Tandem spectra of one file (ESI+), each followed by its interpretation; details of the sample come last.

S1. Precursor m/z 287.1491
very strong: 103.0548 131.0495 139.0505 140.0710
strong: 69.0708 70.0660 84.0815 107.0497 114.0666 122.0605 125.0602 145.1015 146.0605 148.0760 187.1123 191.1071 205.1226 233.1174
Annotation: Neutral losses: 3 H2O to 233.1174. By mass alone: 139.0505 C6H7N2O2+, 114.0666 C4H8N3O+, 107.0497 C7H7O+, 84.0815 C5H10N+, 70.0660 C4H8N+, 69.0708 C5H9+. Possible markers: 84.0815 (lysine or pipecolate immonium), 70.0660 (proline immonium). Retention 9.4 min.

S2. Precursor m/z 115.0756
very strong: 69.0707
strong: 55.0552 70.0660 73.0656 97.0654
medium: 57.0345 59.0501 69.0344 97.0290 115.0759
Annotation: Neutral losses: H2O to 97.0654, C2H2O to 73.0656, CH2O2 to 69.0707, C2H4O2 to 55.0552. By mass alone: 97.0654 C6H9O+, 73.0656 C4H9O+, 70.0660 C4H8N+, 69.0707 C5H9+, 59.0501 C3H7O+, 57.0345 C3H5O+, 55.0552 C4H7+. Possible markers: 70.0660 (proline immonium). Retention 9.4 min.

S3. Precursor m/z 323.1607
very strong: 147.0920 [C9H11N2+] 191.0820 [C10H11N2O2+] 281.1503 [C14H21N2O4+]
strong: 70.0660 [C4H8N+] 84.0815 [C5H10N+] 96.0450 [C5H6NO+] 114.0918 [C6H12NO+] 193.0502 [C10H9O4+] 201.0552 221.0450 [C11H9O5+] 265.0715 307.1293 [C15H19N2O5+]
medium: 69.0344 [C4H5O+] 86.0972 [C5H12N+] 110.0719 116.0711 [C5H10NO2+] 123.0446 [C7H7O2+] 165.0552 [C9H9O3+]
Annotation: Ion formula probably C16H23N2O5+. Estimated probability 0.61. Retention 9.4 min.

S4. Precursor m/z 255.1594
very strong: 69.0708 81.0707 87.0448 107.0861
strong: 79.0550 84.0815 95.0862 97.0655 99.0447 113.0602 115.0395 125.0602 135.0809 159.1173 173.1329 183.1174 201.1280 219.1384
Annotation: Neutral losses: 2 H2O to 219.1384, 3 H2O to 201.1280. By mass alone: 115.0395 C5H7O3+, 107.0861 C8H11+, 99.0447 C5H7O2+, 97.0655 C6H9O+, 95.0862 C7H11+, 87.0448 C4H7O2+, 84.0815 C5H10N+, 81.0707 C6H9+, 79.0550 C6H7+, 69.0708 C5H9+. Possible markers: 84.0815 (lysine or pipecolate immonium). Retention 9.5 min.

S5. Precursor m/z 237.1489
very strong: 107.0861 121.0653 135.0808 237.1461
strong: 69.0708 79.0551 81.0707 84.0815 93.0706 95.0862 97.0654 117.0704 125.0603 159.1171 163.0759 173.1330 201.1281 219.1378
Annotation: Neutral losses: H2O to 219.1378, 2 H2O to 201.1281, CH2O2 + H2O to 173.1330. By mass alone: 173.1330 C13H17+, 159.1171 C12H15+, 117.0704 C9H9+, 107.0861 C8H11+, 97.0654 C6H9O+, 95.0862 C7H11+, 93.0706 C7H9+, 84.0815 C5H10N+, 81.0707 C6H9+, 79.0551 C6H7+, 69.0708 C5H9+. Possible markers: 84.0815 (lysine or pipecolate immonium). Retention 9.5 min.

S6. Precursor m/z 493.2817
very strong: 493.2828 [C28H37N4O4+ (precursor)]
strong: 84.0815 [C5H10N+] 98.0971 [C6H12N+] 155.1183 [C8H15N2O+] 214.1920 [C11H24N3O+] 229.2028 [C11H25N4O+] 251.0710 [C16H11O3+] 265.0866 [C17H13O3+] 464.2561 [C27H34N3O4+]
medium: 70.0660 [C4H8N+] 86.0972 [C5H12N+] 100.0763 [C5H10NO+] 116.0711 [C5H10NO2+] 129.1391 [C7H17N2+] 322.1445 [C20H20NO3+] 419.1980 [C25H27N2O4+] 450.2405 [C26H32N3O4+] 476.2565 [C28H34N3O4+]
Annotation: [M+H]+ of C28H36N4O4; a weak lead is O=C1C2c3cc(ccc3OC2c2ccc(O)cc2)C2CC(O)=NCCCN1CCCCNCCCN2 or something close to it. Estimated probability 0.51. Retention 9.5 min.
Structure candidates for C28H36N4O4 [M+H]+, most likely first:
- 35% O=C1C2c3cc(ccc3OC2c2ccc(O)cc2)C2CC(O)=NCCCN1CCCCNCCCN2
- 12% O=C1CC2NCCCNCCCCN(CCCN1)C(=O)C=Cc1ccc(O)c(c1)Oc1ccc2cc1
- 11% O=C1CC2NCCCNCCCCN(CCCN1)C(=O)C1c3c(cccc32)OC1c1ccc(O)cc1
- 6% O=C1CC2NCCCCNCCCN(CCCN1)C(=O)C1c3cc2ccc3OC1c1ccc(O)cc1
- 36% other

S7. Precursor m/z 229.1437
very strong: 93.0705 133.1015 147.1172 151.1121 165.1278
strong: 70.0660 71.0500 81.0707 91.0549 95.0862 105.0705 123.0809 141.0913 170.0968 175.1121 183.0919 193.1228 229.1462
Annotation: Neutral losses: 2 H2O to 193.1228, 3 H2O to 175.1121, CH2O2 + H2O to 165.1278. By mass alone: 170.0968 C12H12N+, 95.0862 C7H11+, 93.0705 C7H9+, 81.0707 C6H9+, 71.0500 C4H7O+, 70.0660 C4H8N+. Possible markers: 70.0660 (proline immonium). Retention 9.5 min.

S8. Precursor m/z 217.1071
very strong: 111.0446 [C6H7O2+] 155.0706 [C8H11O3+] 173.0813 [C8H13O4+] 217.1087 [C10H17O5+ (precursor)]
strong: 89.0604 [C4H9O2+] 101.0603 [C5H9O2+]
medium: 55.0552 [C4H7+] 69.0708 [C5H9+] 83.0499 [C5H7O+] 84.0816 93.0705 [C7H9+] 107.0861 [C8H11+] 111.1173 [C8H15+] 129.0551 [C6H9O3+] 135.0809 [C9H11O+] 144.0811 163.0757 [C10H11O2+] 199.0974 [C10H15O4+]
Annotation: Tentatively Lactone G (AA-DEG), O=C1CCCCC(=O)OCCOCCO1 (C10H16O5, [M+H]+). Estimated probability 0.60. Retention 9.5 min.
Structure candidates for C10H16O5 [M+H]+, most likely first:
- 60% Lactone G (AA-DEG), O=C1CCCCC(=O)OCCOCCO1
- 40% other

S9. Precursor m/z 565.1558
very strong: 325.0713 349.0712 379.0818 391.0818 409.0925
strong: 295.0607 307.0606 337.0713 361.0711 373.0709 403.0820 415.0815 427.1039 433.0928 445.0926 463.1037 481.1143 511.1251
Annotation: Ion formula C26H29O14+; adduct and structure open. Retention 9.6 min.

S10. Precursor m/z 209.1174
very strong: 151.1121 [C10H15O+] 167.1434
strong: 55.0552 [C4H7+] 83.0499 [C5H7O+] 83.0863 [C6H11+] 107.0861 [C8H11+] 109.1017 [C8H13+] 121.1016 [C9H13+] 133.1016 [C10H13+] 149.0965 [C10H13O+] 191.1070 [C12H15O2+]
medium: 93.0705 [C7H9+] 109.0653 [C7H9O+] 123.1173 [C9H15+] 125.0965 [C8H13O+] 131.0860 [C10H11+] 149.1329 209.1170 [C12H17O3+ (precursor)]
Annotation: Ion formula C12H17O3+; adduct and structure open. Estimated probability 0.96. Retention 9.6 min.

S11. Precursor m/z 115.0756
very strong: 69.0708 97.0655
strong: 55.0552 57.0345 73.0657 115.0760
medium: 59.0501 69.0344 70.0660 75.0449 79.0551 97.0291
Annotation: Neutral losses: H2O to 97.0655, C2H2O to 73.0657, CH2O2 to 69.0708, C2H4O2 to 55.0552. By mass alone: 97.0655 C6H9O+, 73.0657 C4H9O+, 70.0660 C4H8N+, 69.0708 C5H9+, 69.0344 C4H5O+, 59.0501 C3H7O+, 57.0345 C3H5O+, 55.0552 C4H7+. Retention 9.7 min.

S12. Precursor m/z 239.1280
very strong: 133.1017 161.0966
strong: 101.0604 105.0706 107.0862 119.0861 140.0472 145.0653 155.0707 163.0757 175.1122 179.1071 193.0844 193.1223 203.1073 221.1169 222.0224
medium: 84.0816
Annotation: Neutral losses: H2O to 221.1169, CH2O2 to 193.1223, CH2O2 + H2O to 175.1122, C5H8O4 to 107.0862. By mass alone: 133.1017 C10H13+, 119.0861 C9H11+, 107.0862 C8H11+, 105.0706 C8H9+, 101.0604 C5H9O2+, 84.0816 C5H10N+. Retention 10.0 min.

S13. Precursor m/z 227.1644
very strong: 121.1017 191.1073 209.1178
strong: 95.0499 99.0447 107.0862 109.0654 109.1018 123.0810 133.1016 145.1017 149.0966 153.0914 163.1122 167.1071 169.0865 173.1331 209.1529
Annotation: Neutral losses: 3 H2O to 173.1331. By mass alone: 121.1017 C9H13+, 109.1018 C8H13+, 109.0654 C7H9O+, 107.0862 C8H11+, 99.0447 C5H7O2+, 95.0499 C6H7O+. Retention 10.0 min.

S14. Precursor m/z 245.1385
very strong: 121.1016 [C9H13+]
strong: 101.0603 [C5H9O2+] 109.0654 [C7H9O+] 114.0555 163.1121 [C11H15O+] 169.0864 [C9H13O3+] 191.1072 [C12H15O2+]
medium: 81.0707 [C6H9+] 86.0972 119.0860 [C9H11+] 123.0809 [C8H11O+] 133.1015 [C10H13+] 145.1015 [C11H13+] 149.0966 [C10H13O+] 181.1229 [C11H17O2+] 182.1179 209.1164 227.0856
Annotation: Ion C12H21O5+, likely [M+H]+ of C12H20O5; structure open. Estimated probability 0.82. Retention 10.1 min.

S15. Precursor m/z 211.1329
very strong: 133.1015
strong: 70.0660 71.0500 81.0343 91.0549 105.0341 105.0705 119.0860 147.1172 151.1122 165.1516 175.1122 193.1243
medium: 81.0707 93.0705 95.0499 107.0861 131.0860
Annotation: Neutral losses: 2 H2O to 175.1122, C2H4O2 to 151.1122, CH2O2 + H2O to 147.1172. By mass alone: 147.1172 C11H15+, 133.1015 C10H13+, 119.0860 C9H11+, 107.0861 C8H11+, 105.0705 C8H9+, 95.0499 C6H7O+, 93.0705 C7H9+, 91.0549 C7H7+, 81.0707 C6H9+, 81.0343 C5H5O+, 71.0500 C4H7O+. Possible markers: 91.0549 (benzyl or tropylium). Retention 10.1 min.

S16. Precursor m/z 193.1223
very strong: 133.1015 [C10H13+]
strong: 146.0604 147.0638
medium: 67.0551 [C5H7+] 91.0549 [C7H7+] 105.0705 [C8H9+] 119.0860 [C9H11+] 131.0860 [C10H11+] 147.1171 [C11H15+] 175.1122 [C12H15O+] 193.1229 [C12H17O2+ (precursor)]
Annotation: Ion C12H17O2+, likely [M+H]+ of C12H16O2; structure open. Estimated probability 0.83. Retention 10.1 min.

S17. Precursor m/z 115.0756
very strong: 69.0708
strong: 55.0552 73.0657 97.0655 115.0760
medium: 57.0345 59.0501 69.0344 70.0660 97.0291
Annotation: Neutral losses: H2O to 97.0655, C2H2O to 73.0657, CH2O2 to 69.0708, C2H4O2 to 55.0552. By mass alone: 97.0655 C6H9O+, 73.0657 C4H9O+, 70.0660 C4H8N+, 69.0708 C5H9+, 59.0501 C3H7O+, 57.0345 C3H5O+, 55.0552 C4H7+. Retention 10.2 min.

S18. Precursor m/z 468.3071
very strong: 156.0771 [C6H10N3O2+] 468.3083 [C24H42N3O6+ (precursor)]
strong: 110.0718 [C5H8N3+] 422.3026 [C23H40N3O4+]
medium: 84.0815 [C5H10N+] 148.0760 [C9H10NO+] 184.0739 277.2168 [C18H29O2+] 327.1347
Annotation: Ion C24H42N3O6+, likely [M+H]+ of C24H41N3O6; structure open. Estimated probability 0.82. Retention 10.3 min.

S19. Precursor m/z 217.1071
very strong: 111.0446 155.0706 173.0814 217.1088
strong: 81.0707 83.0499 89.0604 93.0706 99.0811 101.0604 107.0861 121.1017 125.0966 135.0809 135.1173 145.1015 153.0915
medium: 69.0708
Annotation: Neutral losses: CH2O2 + H2O to 153.0915. Candidate ion formulas, none certain: C10H17O5+ 0.84. Under C10H17O5+: fragments: 173.0814 C8H13O4+, 155.0706 C8H11O3+, 153.0915 C9H13O2+, 135.0809 C9H11O+, 125.0966 C8H13O+, 121.1017 C9H13+, 111.0446 C6H7O2+, 107.0861 C8H11+, 101.0604 C5H9O2+, 99.0811 C6H11O+, 93.0706 C7H9+, 89.0604 C4H9O2+, 83.0499 C5H7O+, 81.0707 C6H9+, 69.0708 C5H9+. Retention 10.3 min.

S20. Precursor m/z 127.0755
very strong: 81.0707 [C6H9+] 109.0654 [C7H9O+]
strong: 67.0552 [C5H7+] 71.0501 [C4H7O+] 79.0551 [C6H7+] 85.0655 [C5H9O+] 109.0290 109.1018 127.0759 [C7H11O2+ (precursor)]
medium: 55.0553 [C4H7+] 57.0345 [C3H5O+] 57.0709 [C4H9+] 69.0343 [C4H5O+] 69.0708 [C5H9+] 81.0343 [C5H5O+] 82.0659 83.0499 [C5H7O+] 99.0811 [C6H11O+]
Annotation: Ion C7H11O2+, likely [M+H]+ of C7H10O2; structure open. Estimated probability 0.84. Retention 10.5 min.
Structure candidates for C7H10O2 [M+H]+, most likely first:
- 4% 5-methylhex-4-ene-2,3-dione, CC(=O)C(=O)C=C(C)C
- 4% 2-oxohept-3-enal, CCCC=CC(=O)C=O
- 4% CC1CC(C)C(=O)C1=O
- 4% 2-methylhex-2-enedial, CC(C=O)=CCCC=O
- 84% other

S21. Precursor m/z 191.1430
very strong: 133.1016 [C10H13+] 146.0604 191.1435 [C13H19O+ (precursor)]
strong: 107.0861 [C8H11+] 119.0860 [C9H11+] 121.1016 [C9H13+] 131.0860 [C10H11+] 145.1016 [C11H13+] 149.0237 173.1329 [C13H17+]
medium: 69.0344 [C4H5O+] 95.0862 [C7H11+] 135.0808 [C9H11O+] 147.1172 [C11H15+] 149.0965 [C10H13O+] 149.1327 [C11H17+] 163.0586 174.0554
Annotation: Ion formula C13H19O+; adduct and structure open. Estimated probability 1.00. Retention 10.5 min.

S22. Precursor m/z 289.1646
very strong: 101.0603 [C5H9O2+] 123.0810 [C8H11O+] 171.1171 [C13H15+] 175.1123 [C12H15O+] 189.1279 [C13H17O+] 193.1230 [C12H17O2+] 211.1334 [C12H19O3+] 217.1228 [C14H17O2+] 235.1319
strong: 88.0401 95.0862 [C7H11+] 107.0861 [C8H11+] 121.1017 [C9H13+] 125.0966 [C8H13O+] 135.0808 [C9H11O+] 147.1172 [C11H15+] 169.1227 [C10H17O2+] 186.1283
Annotation: Ion C14H25O6+, likely [M+H]+ of C14H24O6; structure open. Estimated probability 0.78. Retention 10.5 min.

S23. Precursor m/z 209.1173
very strong: 83.0499 [C5H7O+] 95.0862 [C7H11+] 107.0861 [C8H11+] 109.0653 [C7H9O+] 121.1016 [C9H13+] 131.0859 [C10H11+] 135.1172 [C10H15+] 149.0964 [C10H13O+] 151.1121 [C10H15O+] 153.0913 [C9H13O2+] 191.1435
strong: 113.0602 [C6H9O2+] 125.0965 [C8H13O+] 133.1015 [C10H13+] 149.0600 [C9H9O2+] 173.1329 191.1072 [C12H15O2+] 209.1168 [C12H17O3+ (precursor)]
Annotation: Ion formula C12H17O3+; adduct and structure open. Estimated probability 1.00. Retention 10.5 min.

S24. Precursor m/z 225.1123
very strong: 95.0862 [C7H11+] 109.1017 [C8H13+] 123.0809 [C8H11O+]
strong: 76.0401 107.0861 [C8H11+] 119.0860 [C9H11+] 121.1016 [C9H13+] 123.1173 [C9H15+] 135.1172 [C10H15+] 137.0965 [C9H13O+] 149.0965 [C10H13O+] 151.1121 [C10H15O+] 161.0965 [C11H13O+] 161.1327 165.0913 [C10H13O2+] 179.1070 [C11H15O2+] 189.1278 207.1384
Annotation: Ion C12H17O4+, likely [M+H]+ of C12H16O4; structure open. This scan alone may not settle the call. Estimated probability 0.78. Retention 10.5 min.

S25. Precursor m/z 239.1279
very strong: 81.0708 [C6H9+] 93.0706 [C7H9+] 109.0654 [C7H9O+] 119.0861 [C9H11+] 123.0811 [C8H11O+] 133.1016 [C10H13+] 147.1174 [C11H15+] 157.1017 [C12H13+] 161.0965 [C11H13O+] 175.1120 [C12H15O+] 203.1062 221.1153
strong: 95.0863 [C7H11+] 105.0704 [C8H9+] 107.0861 [C8H11+] 179.1069 [C11H15O2+] 193.1224 [C12H17O2+] 239.1283 [C13H19O4+ (precursor)]
Annotation: Ion C13H19O4+, likely [M+H]+ of C13H18O4; structure open. Estimated probability 0.84. Retention 10.5 min.

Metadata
Organism or sample type: Mus musculus
Instrument: Q-Exactive
Study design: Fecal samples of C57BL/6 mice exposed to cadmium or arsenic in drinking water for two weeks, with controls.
Strain: C57BL/6
Material: feces
Medium: drinking water
Method: nanoLC Q-Exactive positive DDA
Time: 2 weeks exposure
Project: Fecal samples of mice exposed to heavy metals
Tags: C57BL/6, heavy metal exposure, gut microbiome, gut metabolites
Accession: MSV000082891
